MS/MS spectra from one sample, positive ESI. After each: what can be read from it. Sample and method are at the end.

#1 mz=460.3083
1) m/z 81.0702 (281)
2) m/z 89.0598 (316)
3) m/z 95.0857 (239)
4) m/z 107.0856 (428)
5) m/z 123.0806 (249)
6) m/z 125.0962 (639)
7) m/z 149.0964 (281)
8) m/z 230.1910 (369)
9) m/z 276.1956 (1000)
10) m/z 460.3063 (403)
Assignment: Low-mass fragments fit 149.0964 C10H13O+, 125.0962 C8H13O+, 123.0806 C8H11O+, 107.0856 C8H11+, 95.0857 C7H11+, 89.0598 C4H9O2+, 81.0702 C6H9+. Possible markers: 89.0598 (polyethylene glycol unit). No formula scored well. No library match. tR 4.9 min.

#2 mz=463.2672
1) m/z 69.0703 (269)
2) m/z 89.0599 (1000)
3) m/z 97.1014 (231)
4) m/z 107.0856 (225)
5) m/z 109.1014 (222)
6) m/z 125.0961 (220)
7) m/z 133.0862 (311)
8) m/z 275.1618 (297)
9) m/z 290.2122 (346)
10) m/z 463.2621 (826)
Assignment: Low-mass fragments fit 133.0862 C6H13O3+, 125.0961 C8H13O+, 109.1014 C8H13+, 107.0856 C8H11+, 97.1014 C7H13+, 89.0599 C4H9O2+, 69.0703 C5H9+. Possible markers: 133.0862 (polyethylene glycol unit), 89.0599 (polyethylene glycol unit). No formula scored well. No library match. tR 5.3 min.

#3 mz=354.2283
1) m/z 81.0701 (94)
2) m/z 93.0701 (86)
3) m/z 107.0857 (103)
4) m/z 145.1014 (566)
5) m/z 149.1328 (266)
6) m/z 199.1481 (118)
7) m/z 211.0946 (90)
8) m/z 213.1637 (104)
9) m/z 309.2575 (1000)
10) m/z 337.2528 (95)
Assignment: Best ion formula, uncertain: C19H32NO5+. This scan alone may not settle the call. tR 5.4 min.

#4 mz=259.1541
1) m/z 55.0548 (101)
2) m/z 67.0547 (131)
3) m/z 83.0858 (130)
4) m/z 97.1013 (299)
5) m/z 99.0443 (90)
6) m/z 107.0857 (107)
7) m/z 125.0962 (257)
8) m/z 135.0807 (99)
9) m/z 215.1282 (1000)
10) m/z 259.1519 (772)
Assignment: Losses from the precursor: C6H10O5 to 97.1013. Candidate ion formulas, none certain: C13H23O5+ 0.88. Top candidate: [M+H]+ of C13H22O5. If C13H23O5+: fragment formulas: 215.1282 C11H19O4+, 135.0807 C9H11O+, 125.0962 C8H13O+, 107.0857 C8H11+, 99.0443 C5H7O2+, 97.1013 C7H13+, 83.0858 C6H11+, 67.0547 C5H7+, 55.0548 C4H7+. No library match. tR 5.4 min.

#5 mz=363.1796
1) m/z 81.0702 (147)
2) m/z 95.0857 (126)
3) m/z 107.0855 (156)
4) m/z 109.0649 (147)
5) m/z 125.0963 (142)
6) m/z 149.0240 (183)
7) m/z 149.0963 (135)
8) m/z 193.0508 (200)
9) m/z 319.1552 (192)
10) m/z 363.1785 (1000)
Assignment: Low-mass fragments fit 149.0963 C10H13O+, 125.0963 C8H13O+, 109.0649 C7H9O+, 107.0855 C8H11+, 95.0857 C7H11+, 81.0702 C6H9+. No formula scored well. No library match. tR 4.5 min.

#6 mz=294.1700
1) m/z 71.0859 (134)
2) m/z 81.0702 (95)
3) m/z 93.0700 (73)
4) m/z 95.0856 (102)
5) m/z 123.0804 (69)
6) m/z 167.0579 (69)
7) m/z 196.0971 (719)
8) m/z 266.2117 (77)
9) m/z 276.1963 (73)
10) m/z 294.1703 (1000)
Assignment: Best ion formula, uncertain: C16H24NO4+. tR 5.4 min.
Fragment ions: 294.1703 precursor; 196.0971 C10H14NO3+ loss of C6H10O; 123.0804 C8H11O+; 95.0856 C7H11+; 93.0700 C7H9+; 81.0702 C6H9+; 71.0859 C5H11+

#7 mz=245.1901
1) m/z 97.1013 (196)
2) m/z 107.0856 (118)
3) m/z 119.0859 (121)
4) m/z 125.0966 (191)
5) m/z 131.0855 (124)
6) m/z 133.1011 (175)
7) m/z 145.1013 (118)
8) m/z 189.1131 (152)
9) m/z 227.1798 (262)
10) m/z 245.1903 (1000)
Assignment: Ion formula C17H25O+; adduct and structure open. This scan alone may not settle the call. tR 5.1 min.
Fragment ions: 245.1903 precursor; 227.1798 C17H23+ loss of H2O; 145.1013 C11H13+; 133.1011 C10H13+; 131.0855 C10H11+; 125.0966 C8H13O+; 119.0859 C9H11+; 107.0856 C8H11+; 97.1013 C7H13+

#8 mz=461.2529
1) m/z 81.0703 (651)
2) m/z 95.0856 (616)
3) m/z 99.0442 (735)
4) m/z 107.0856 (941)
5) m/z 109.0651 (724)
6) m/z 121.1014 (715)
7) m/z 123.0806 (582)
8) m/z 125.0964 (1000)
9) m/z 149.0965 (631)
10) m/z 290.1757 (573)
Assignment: Best ion formula, uncertain: C26H37O7+. This scan alone may not settle the call. tR 4.5 min.
Fragment ions: 149.0965 C10H13O+; 125.0964 C8H13O+; 123.0806 C8H11O+; 121.1014 C9H13+; 109.0651 C7H9O+; 107.0856 C8H11+; 99.0442 C5H7O2+; 95.0856 C7H11+; 81.0703 C6H9+

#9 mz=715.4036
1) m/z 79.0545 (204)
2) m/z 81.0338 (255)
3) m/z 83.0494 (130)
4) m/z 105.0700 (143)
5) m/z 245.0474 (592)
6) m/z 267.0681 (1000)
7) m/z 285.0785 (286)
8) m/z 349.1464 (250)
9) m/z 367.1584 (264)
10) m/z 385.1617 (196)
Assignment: Low-mass fragments fit 105.0700 C8H9+, 83.0494 C5H7O+, 81.0338 C5H5O+, 79.0545 C6H7+. No formula scored well. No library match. tR 4.4 min.

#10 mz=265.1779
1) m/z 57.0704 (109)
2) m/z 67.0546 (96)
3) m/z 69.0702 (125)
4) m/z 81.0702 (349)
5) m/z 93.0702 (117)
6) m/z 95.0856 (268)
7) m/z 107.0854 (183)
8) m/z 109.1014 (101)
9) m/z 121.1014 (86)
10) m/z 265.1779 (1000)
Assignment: Ion C14H26NaO3+, likely [M+Na]+ of C14H26O3; structure open. Another ion of the same compound would help confirm this. tR 5.7 min.
Fragment ions: 265.1779 precursor; 121.1014 C9H13+; 109.1014 C8H13+; 107.0854 C8H11+; 95.0856 C7H11+; 93.0702 C7H9+; 81.0702 C6H9+; 69.0702 C5H9+; 67.0546 C5H7+; 57.0704 C4H9+

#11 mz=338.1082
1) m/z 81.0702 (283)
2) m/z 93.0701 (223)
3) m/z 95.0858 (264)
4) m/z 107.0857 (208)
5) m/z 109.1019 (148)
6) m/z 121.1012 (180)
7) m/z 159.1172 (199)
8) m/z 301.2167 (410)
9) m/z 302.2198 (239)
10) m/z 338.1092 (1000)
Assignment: Low-mass fragments fit 121.1012 C9H13+, 109.1019 C8H13+, 107.0857 C8H11+, 95.0858 C7H11+, 93.0701 C7H9+, 81.0702 C6H9+. No formula scored well. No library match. tR 5.7 min.

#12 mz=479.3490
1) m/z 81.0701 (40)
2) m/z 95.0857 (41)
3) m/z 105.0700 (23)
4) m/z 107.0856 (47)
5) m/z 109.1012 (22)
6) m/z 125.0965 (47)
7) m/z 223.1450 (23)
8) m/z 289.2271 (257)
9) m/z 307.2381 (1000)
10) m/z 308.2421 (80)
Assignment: Candidate ion formulas, none certain: C27H47N2O5+ 0.33. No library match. tR 5.1 min.

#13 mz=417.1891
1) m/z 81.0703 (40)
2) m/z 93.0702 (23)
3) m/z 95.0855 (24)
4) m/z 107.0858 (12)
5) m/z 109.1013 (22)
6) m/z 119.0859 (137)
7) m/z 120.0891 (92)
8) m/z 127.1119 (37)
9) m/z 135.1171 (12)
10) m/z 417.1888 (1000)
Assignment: Best ion formula, uncertain: C21H30NaO7+. This scan alone may not settle the call. tR 5.7 min.
Fragment ions: 417.1888 precursor; 135.1171 C10H15+; 127.1119 C8H15O+; 119.0859 C9H11+; 109.1013 C8H13+; 107.0858 C8H11+; 95.0855 C7H11+; 93.0702 C7H9+; 81.0703 C6H9+

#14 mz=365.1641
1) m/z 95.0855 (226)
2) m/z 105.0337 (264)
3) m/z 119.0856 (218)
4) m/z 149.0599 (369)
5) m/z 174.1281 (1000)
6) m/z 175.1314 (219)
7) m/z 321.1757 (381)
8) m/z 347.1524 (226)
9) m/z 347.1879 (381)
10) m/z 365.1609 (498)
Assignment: Losses from the precursor: CO2 to 321.1757. Low-mass fragments fit 174.1281 C12H16N+, 119.0856 C9H11+, 95.0855 C7H11+. No formula scored well. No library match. tR 5.1 min.

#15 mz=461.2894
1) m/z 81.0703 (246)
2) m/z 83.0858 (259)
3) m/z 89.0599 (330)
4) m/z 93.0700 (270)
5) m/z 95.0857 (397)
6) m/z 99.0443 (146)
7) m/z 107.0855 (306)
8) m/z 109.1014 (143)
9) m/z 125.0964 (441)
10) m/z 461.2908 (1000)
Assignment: Low-mass fragments fit 125.0964 C8H13O+, 109.1014 C8H13+, 107.0855 C8H11+, 99.0443 C5H7O2+, 95.0857 C7H11+, 93.0700 C7H9+, 89.0599 C4H9O2+, 83.0858 C6H11+, 81.0703 C6H9+. Possible markers: 89.0599 (polyethylene glycol unit). No formula scored well. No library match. tR 5.5 min.

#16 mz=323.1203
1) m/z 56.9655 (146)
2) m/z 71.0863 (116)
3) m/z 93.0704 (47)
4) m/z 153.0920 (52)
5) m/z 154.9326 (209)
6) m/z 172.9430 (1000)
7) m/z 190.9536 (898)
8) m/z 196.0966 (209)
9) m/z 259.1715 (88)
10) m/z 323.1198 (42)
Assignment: Low-mass fragments fit 71.0863 C5H11+. No formula scored well. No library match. tR 5.7 min.

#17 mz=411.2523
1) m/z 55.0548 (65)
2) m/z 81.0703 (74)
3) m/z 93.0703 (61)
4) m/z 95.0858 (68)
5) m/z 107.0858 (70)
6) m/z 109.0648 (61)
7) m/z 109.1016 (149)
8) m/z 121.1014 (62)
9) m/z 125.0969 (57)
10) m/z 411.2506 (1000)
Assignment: Best ion formula, uncertain: C24H36NaO4+. Another ion of the same compound would help confirm this. tR 5.5 min.
Fragment ions: 411.2506 precursor; 125.0969 C8H13O+; 121.1014 C9H13+; 109.1016 C8H13+; 109.0648 C7H9O+; 107.0858 C8H11+; 95.0858 C7H11+; 93.0703 C7H9+; 81.0703 C6H9+; 55.0548 C4H7+

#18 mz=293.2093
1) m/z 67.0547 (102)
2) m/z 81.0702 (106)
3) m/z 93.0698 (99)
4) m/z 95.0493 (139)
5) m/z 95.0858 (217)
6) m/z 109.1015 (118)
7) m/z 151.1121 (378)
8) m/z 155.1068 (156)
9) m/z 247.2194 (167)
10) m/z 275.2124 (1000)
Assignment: Low-mass fragments fit 155.1068 C9H15O2+, 109.1015 C8H13+, 95.0858 C7H11+, 93.0698 C7H9+, 81.0702 C6H9+, 67.0547 C5H7+. No formula scored well. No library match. tR 5.8 min.

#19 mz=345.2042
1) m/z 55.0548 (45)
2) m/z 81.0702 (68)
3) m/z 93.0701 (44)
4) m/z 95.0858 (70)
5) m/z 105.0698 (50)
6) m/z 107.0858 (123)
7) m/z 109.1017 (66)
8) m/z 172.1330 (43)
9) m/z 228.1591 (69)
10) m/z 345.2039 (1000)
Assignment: Low-mass fragments fit 109.1017 C8H13+, 107.0858 C8H11+, 105.0698 C8H9+, 95.0858 C7H11+, 93.0701 C7H9+, 81.0702 C6H9+, 55.0548 C4H7+. No formula scored well. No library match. tR 5.3 min.

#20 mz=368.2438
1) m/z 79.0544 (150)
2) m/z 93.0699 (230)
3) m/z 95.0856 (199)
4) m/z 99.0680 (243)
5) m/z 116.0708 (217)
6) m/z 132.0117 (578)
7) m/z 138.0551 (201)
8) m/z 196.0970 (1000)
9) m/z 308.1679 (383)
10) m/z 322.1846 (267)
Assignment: Best ion formula, uncertain: C20H34NO5+. tR 4.6 min.
Fragment ions: 196.0970 C10H14NO3+; 95.0856 C7H11+; 93.0699 C7H9+; 79.0544 C6H7+

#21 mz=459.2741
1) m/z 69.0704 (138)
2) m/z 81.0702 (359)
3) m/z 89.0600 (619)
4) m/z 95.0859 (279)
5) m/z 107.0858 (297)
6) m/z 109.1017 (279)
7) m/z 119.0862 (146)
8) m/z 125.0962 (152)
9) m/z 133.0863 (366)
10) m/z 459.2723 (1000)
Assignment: Best ion formula, uncertain: C27H39O6+. tR 5.5 min.
Fragment ions: 459.2723 precursor; 125.0962 C8H13O+; 119.0862 C9H11+; 109.1017 C8H13+; 107.0858 C8H11+; 95.0859 C7H11+; 81.0702 C6H9+; 69.0704 C5H9+

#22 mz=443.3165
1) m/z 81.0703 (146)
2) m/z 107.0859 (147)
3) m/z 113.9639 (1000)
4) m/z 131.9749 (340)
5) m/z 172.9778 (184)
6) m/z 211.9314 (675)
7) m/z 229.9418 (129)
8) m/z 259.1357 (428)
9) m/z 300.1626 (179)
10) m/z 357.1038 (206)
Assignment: Low-mass fragments fit 107.0859 C8H11+, 81.0703 C6H9+. No formula scored well. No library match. tR 5.7 min.

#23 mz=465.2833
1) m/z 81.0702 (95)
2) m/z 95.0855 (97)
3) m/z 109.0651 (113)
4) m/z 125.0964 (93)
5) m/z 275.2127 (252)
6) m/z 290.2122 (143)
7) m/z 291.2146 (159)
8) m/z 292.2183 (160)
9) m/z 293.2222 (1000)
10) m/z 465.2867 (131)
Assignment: Low-mass fragments fit 125.0964 C8H13O+, 109.0651 C7H9O+, 95.0855 C7H11+, 81.0702 C6H9+. No formula scored well. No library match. tR 5.0 min.

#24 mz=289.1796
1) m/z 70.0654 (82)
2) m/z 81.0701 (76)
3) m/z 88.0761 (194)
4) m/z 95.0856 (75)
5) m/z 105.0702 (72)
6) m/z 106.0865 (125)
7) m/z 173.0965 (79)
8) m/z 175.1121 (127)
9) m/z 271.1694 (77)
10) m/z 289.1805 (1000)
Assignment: Losses from the precursor: H2O to 271.1694. Low-mass fragments fit 105.0702 C8H9+, 95.0856 C7H11+, 88.0761 C4H10NO+, 81.0701 C6H9+, 70.0654 C4H8N+. Possible markers: 70.0654 (proline immonium). No formula scored well. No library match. tR 5.3 min.

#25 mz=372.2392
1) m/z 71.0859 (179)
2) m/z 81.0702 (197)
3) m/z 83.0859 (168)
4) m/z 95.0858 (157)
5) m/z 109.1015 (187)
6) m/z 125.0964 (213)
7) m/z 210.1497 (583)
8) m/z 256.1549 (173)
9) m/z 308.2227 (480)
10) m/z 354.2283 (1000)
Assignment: Best ion formula, uncertain: C19H34NO6+. Another ion of the same compound would help confirm this. tR 4.4 min.
Fragment ions: 354.2283 C19H32NO5+ loss of H2O; 308.2227 C18H30NO3+ loss of CH2O2 + H2O; 256.1549 C13H22NO4+; 210.1497 C12H20NO2+; 125.0964 C8H13O+; 109.1015 C8H13+; 95.0858 C7H11+; 83.0859 C6H11+; 81.0702 C6H9+; 71.0859 C5H11+

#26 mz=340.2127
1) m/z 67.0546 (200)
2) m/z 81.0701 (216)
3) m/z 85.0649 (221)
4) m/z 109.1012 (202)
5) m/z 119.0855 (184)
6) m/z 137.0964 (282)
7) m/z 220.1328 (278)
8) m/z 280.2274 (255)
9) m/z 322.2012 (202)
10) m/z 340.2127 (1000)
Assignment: Best ion formula, uncertain: C18H30NO5+. This scan alone may not settle the call. tR 5.0 min.
Fragment ions: 340.2127 precursor; 322.2012 C18H28NO4+ loss of H2O; 220.1328 C13H18NO2+; 137.0964 C9H13O+; 119.0855 C9H11+; 109.1012 C8H13+; 85.0649 C5H9O+; 81.0701 C6H9+; 67.0546 C5H7+

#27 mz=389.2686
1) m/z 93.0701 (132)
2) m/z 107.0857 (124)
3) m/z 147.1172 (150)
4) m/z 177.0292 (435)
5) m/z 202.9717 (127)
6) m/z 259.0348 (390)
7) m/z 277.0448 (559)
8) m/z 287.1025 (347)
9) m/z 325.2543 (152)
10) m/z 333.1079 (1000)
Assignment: Ion C24H37O4+, likely [M+H]+ of C24H36O4; structure open. tR 5.5 min.

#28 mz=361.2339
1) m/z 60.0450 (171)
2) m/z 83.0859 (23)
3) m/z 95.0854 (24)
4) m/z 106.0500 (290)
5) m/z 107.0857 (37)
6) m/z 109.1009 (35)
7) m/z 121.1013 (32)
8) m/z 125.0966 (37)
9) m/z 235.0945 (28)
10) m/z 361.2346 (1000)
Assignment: Low-mass fragments fit 125.0966 C8H13O+, 121.1013 C9H13+, 109.1009 C8H13+, 107.0857 C8H11+, 106.0500 C3H8NO3+, 95.0854 C7H11+, 83.0859 C6H11+, 60.0450 C2H6NO+. Candidate ion formulas, none certain: C17H33N2O6+ 0.29. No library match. tR 5.9 min.

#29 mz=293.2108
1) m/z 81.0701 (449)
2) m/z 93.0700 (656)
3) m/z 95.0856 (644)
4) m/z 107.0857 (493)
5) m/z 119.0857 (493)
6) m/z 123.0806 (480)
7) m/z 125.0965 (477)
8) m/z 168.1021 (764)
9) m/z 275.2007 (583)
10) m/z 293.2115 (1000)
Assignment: Ion formula C18H29O3+; adduct and structure open. tR 4.6 min.
Fragment ions: 293.2115 precursor; 275.2007 C18H27O2+ loss of H2O; 125.0965 C8H13O+; 123.0806 C8H11O+; 119.0857 C9H11+; 107.0857 C8H11+; 95.0856 C7H11+; 93.0700 C7H9+; 81.0701 C6H9+

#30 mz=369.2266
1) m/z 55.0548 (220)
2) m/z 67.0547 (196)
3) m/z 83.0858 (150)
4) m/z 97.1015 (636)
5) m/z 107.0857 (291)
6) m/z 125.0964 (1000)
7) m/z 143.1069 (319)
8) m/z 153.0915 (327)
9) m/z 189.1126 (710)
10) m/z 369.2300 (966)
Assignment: Candidate ion formulas, none certain: C20H33O6+ 0.76. If C20H33O6+: main product ions: 189.1126 C9H17O4+, 153.0915 C9H13O2+, 143.1069 C8H15O2+, 125.0964 C8H13O+, 107.0857 C8H11+, 97.1015 C7H13+, 83.0858 C6H11+, 67.0547 C5H7+, 55.0548 C4H7+. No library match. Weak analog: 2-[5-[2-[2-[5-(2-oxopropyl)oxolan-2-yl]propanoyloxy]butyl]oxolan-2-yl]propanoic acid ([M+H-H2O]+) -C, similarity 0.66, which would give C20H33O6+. tR 4.4 min.

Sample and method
Sample origin: Homo sapiens
MS platform: Q Exactive
Preparation in this study: Swabs extracted with 100% water, 50% or 90% ethanol, or 50% or 90% methanol; C18 reversed-phase UHPLC, Q Exactive, positive mode LC-MS/MS.
Method: C18 RP-UHPLC Q Exactive positive
Extract: 100% water
Material: feces
Swab type: S3
Title: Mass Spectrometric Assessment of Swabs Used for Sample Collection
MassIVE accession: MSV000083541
